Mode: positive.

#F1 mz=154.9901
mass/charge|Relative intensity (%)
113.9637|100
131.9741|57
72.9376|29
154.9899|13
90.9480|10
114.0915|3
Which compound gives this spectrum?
Reads as inorganic or metal-containing ion. (p = 0.80). RT 11.4 min.

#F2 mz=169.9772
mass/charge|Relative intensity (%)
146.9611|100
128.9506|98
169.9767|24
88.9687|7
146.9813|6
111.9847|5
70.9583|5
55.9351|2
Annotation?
Reads as inorganic or metal-containing ion. (p = 0.80). RT 11.5 min.

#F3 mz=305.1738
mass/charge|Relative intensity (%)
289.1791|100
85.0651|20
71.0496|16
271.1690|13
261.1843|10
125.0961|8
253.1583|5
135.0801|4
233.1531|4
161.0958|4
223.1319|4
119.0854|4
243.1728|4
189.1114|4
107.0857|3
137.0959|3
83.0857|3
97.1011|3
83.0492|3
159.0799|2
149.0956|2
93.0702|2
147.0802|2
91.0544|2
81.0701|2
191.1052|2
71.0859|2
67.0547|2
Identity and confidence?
Ion formula probably C18H25O4+. RT 11.5 min.

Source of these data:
Source: Solanum swartzianum
Instrument: Q Exactive Plus
Preparation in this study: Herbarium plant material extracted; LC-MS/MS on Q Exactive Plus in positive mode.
Material: herbarium plant specimen
Method: positive mode, Q Exactive Plus
Study: RFA Herbarium Solanum samples 2018
Accession: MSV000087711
